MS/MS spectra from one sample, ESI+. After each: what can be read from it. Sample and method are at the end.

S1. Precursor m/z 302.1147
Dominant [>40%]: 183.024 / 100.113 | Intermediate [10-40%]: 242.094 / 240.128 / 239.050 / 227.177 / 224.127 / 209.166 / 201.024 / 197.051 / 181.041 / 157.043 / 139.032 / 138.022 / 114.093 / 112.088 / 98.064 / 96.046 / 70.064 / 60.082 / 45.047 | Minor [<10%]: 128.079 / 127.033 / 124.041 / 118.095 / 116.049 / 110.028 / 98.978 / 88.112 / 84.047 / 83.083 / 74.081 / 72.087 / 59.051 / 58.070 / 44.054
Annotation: Low-mass fragments fit 114.093 C6H12NO+, 100.113 C6H14N+, 88.112 C5H14N+, 70.064 C4H8N+, 60.082 C3H10N+, 59.051 C3H7O+. Candidate ion formulas, none certain: C12H20N3O4S+ (74% of fragment height). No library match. RT 273 s.

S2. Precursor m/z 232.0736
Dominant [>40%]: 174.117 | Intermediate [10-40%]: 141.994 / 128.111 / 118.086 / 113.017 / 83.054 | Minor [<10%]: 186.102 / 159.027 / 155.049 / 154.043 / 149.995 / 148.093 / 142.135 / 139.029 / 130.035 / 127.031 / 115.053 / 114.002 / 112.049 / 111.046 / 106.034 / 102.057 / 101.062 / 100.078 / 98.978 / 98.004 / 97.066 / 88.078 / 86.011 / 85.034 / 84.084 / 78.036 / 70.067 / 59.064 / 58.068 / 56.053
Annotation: Low-mass fragments fit 118.086 C5H12NO2+, 101.062 C5H9O2+, 88.078 C4H10NO+. No confident formula. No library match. RT 275 s.

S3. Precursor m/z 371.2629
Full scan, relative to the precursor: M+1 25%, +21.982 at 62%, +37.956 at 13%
Dominant [>40%]: 210.151 [C12H20NO2+ (loss of C6H15N3O2)] | Intermediate [10-40%]: 337.208 / 244.198 / 228.159 / 227.179 / 182.153 / 128.069 / 100.075 [C5H10NO+] | Minor [<10%]: 354.243 [C18H32N3O4+ (loss of NH3)] / 353.236 / 336.223 / 309.190 / 226.193 [C12H24N3O+ (loss of C6H11NO3)] / 224.131 / 211.102 / 209.164 [C7H21N4O3+ (loss of C11H14O)] / 203.136 / 192.143 / 170.160 / 169.104 / 167.122 / 166.166 / 161.130 / 149.131 / 138.056 / 129.054 / 114.092 [C6H12NO+] / 112.088 [C5H10N3+] / 111.043 / 110.059 / 101.061 [C5H9O2+] / 84.079 / 83.092 / 82.066 / 70.068 / 46.072
Annotation: [M+H]+ of C18H34N4O4; a weak lead is N'-[6-[(6-amino-6-oxohexanoyl)amino]hexyl]hexanediamide, NC(=O)CCCCC(=O)NCCCCCCNC(=O)CCCCC(N)=O or something close to it. (p = 0.52). RT 275 s.
Candidates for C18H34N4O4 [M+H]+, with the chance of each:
- N'-[6-[(6-amino-6-oxohexanoyl)amino]hexyl]hexanediamide, NC(=O)CCCCC(=O)NCCCCCCNC(=O)CCCCC(N)=O (0.42)
- something else (0.58)

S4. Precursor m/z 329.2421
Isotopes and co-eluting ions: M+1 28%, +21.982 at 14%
Dominant [>40%]: 198.152 [C11H20NO2+ (loss of C6H13NO2)] / 170.153 / 114.092 [C6H12NO+] / 98.985 | Intermediate [10-40%]: 88.113 [C5H14N+] | Minor [<10%]: 284.116 / 283.143 / 270.199 / 228.159 / 226.151 / 224.131 / 216.045 / 214.140 / 209.008 / 197.176 / 184.173 [C11H22NO+ (loss of C6H11NO3)] / 180.135 / 158.100 / 157.043 / 152.144 [C10H18N+ (loss of C7H15NO4)] / 140.066 / 136.071 / 132.107 / 128.071 [C6H10NO2+] / 125.073 [C6H9N2O+] / 118.086 [C5H12NO2+] / 115.055 [C9H7+] / 112.093 / 104.993 / 100.078 / 97.027 / 96.083 [C6H10N+] / 79.054 [C6H7+] / 71.085 [C5H11+] / 69.076 / 56.048
Annotation: Tentative composition C17H33N2O4+. The call may need more than this one scan. (p = 0.67). RT 275 s.

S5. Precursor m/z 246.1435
Dominant [>40%]: 118.086 [C5H12NO2+ (loss of C5H8N2O2)] / 112.087 [C5H10N3+ (loss of C5H10O4)] / 70.067 [C4H8N+ (loss of C6H12N2O4)] | Minor [<10%]: 185.039 / 184.129 / 156.141 [C9H18NO+ (loss of CH2N2O3)] / 143.047 [C5H7N2O3+ (loss of C5H13NO)] / 141.049 / 140.043 / 139.030 / 133.060 / 129.118 / 128.045 / 127.103 / 126.026 / 119.088 / 116.033 / 113.006 / 111.010 / 109.103 / 103.007 / 101.015 / 97.079 / 87.058 / 86.097 [C5H12N+ (loss of C5H8N2O4)] / 84.999 / 74.099 / 72.082 / 60.085 / 59.075 / 58.066 / 56.051 / 44.052
Annotation: Tentative composition C10H20N3O4+. (p = 0.65). RT 273 s.

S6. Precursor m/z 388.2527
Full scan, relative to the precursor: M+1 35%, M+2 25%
Dominant [>40%]: 130.100 / 114.092 / 112.088 / 70.067 | Intermediate [10-40%]: 129.057 [C6H9O3+] / 71.088 | Minor [<10%]: 242.145 / 214.142 / 180.140 [C11H18NO+] / 177.077 [C7H13O5+] / 167.083 / 163.970 / 159.068 [C7H11O4+] / 148.098 / 147.069 / 145.049 / 133.092 / 128.073 / 127.041 [C6H7O3+] / 118.075 / 115.097 / 113.095 / 111.049 / 101.063 / 100.077 / 99.043 [C5H7O2+] / 96.079 / 93.074 / 89.065 / 85.026 / 83.050 [C5H7O+] / 60.057 / 59.063 / 57.073 / 55.054 / 45.037
Annotation: Tentative composition C16H38NO9+. The call may need more than this one scan. (p = 0.63). RT 275 s.

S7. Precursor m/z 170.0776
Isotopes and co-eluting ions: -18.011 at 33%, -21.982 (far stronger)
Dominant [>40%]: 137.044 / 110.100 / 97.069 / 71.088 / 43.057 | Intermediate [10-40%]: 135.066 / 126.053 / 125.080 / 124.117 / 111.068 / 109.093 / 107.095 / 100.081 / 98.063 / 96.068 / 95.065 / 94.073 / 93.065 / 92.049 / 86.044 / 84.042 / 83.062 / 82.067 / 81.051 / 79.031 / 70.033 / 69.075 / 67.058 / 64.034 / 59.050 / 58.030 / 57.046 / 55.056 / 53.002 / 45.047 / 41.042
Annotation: Ion formula C6H13NNaO3+; adduct and structure open. Another ion of the same compound would help confirm this. Some main peaks are unassigned, so the spectrum may be mixed. RT 275 s.

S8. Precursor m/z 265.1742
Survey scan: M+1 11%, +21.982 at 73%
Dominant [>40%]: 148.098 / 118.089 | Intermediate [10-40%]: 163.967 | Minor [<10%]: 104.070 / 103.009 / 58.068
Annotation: Low-mass fragments fit 104.070 C4H10NO2+. No confident formula. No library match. RT 275 s.

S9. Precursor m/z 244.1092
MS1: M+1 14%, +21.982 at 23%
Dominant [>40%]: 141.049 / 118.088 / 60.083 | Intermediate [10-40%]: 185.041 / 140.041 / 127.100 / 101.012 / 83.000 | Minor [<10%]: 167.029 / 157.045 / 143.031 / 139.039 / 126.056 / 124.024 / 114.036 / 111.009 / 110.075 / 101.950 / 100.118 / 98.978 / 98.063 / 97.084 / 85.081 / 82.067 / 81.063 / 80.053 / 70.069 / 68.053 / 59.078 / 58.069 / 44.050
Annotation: Low-mass fragments fit 118.088 C5H12NO2+, 82.067 C5H8N+. No confident formula. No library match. RT 273 s.

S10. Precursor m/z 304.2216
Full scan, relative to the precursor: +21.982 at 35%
Dominant [>40%]: 114.092 [C6H12NO+ (loss of C8H18N2O3)] | Intermediate [10-40%]: 214.149 / 128.069 | Minor [<10%]: 242.138 / 224.129 / 115.094 / 111.045 [C6H7O2+ (loss of C8H23N3O2)] / 100.077 [C5H10NO+] / 96.084 / 46.069
Annotation: Tentative composition C14H30N3O4+. (p = 0.54). RT 275 s.

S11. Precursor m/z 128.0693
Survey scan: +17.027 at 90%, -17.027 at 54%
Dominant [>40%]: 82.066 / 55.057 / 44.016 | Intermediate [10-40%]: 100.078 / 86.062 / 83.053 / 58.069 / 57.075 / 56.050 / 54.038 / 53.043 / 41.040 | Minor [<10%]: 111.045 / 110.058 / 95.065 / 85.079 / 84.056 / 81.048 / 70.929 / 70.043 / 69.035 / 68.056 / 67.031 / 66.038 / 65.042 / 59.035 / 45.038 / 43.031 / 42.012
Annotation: Ion C6H10NO2+, likely [M+H]+ of C6H9NO2; structure open. Some main peaks are unassigned, so the spectrum may be mixed. RT 274 s.

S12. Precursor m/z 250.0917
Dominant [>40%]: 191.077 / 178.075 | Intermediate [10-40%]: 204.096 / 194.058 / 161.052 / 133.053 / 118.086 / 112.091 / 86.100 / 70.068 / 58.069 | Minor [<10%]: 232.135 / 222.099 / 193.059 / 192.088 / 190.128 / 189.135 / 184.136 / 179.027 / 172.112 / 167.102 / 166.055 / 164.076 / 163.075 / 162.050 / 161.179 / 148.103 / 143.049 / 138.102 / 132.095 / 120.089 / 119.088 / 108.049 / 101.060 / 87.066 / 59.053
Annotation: Low-mass fragments fit 118.086 C5H12NO2+. No confident formula. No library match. RT 273 s.

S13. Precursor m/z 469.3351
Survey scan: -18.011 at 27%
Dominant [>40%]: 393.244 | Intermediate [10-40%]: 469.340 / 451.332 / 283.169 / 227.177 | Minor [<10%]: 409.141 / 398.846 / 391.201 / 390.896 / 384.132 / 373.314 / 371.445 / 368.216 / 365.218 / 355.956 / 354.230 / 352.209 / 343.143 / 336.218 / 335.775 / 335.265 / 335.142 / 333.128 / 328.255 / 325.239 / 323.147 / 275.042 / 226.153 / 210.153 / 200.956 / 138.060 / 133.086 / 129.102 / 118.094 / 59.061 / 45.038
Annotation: Neutral losses: H2O to 451.332. Low-mass fragments fit 59.061 C2H7N2+. No confident formula. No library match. RT 273 s.

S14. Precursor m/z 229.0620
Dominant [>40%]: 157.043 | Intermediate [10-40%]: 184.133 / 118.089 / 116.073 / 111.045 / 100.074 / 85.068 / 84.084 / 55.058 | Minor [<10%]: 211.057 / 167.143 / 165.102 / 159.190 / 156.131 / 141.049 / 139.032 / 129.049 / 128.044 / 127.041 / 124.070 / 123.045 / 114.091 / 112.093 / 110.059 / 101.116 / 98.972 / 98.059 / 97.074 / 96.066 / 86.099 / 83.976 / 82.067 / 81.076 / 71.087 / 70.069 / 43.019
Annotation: Low-mass fragments fit 116.073 C5H10NO2+, 43.019 C2H3O+. No confident formula. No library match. RT 274 s.

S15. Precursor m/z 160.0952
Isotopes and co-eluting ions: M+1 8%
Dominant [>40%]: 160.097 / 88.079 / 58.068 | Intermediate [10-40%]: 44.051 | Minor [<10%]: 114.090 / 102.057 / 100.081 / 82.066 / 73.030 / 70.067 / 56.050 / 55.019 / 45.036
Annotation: No confident formula. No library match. RT 277 s.

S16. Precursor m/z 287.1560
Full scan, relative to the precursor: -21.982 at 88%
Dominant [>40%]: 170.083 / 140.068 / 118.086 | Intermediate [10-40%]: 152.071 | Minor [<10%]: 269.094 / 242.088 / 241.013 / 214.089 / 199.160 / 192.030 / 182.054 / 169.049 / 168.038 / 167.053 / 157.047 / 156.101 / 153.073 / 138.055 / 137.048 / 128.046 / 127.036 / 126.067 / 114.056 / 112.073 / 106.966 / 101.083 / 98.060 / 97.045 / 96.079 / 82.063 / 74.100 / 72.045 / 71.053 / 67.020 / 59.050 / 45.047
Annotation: Low-mass fragments fit 118.086 C5H12NO2+, 72.045 C3H6NO+, 67.020 C4H3O+. No confident formula. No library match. RT 274 s.

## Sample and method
Organism or sample type: Haliotis discus hannai
MS platform: ABI Sciex 5600 TripleTOF
Material: hepatopancreas
Treatment: 31 °C acute heat for 3 hours
Acclimation: 30 °C for 62 days
Method: positive ion mode, HILIC
Run details: chromatography: HILIC; Acquity UPLC BEH Amide (100 x 2.1mm, 1.7µm); heat exposure: group H exposure to 31°C for 3hours
Data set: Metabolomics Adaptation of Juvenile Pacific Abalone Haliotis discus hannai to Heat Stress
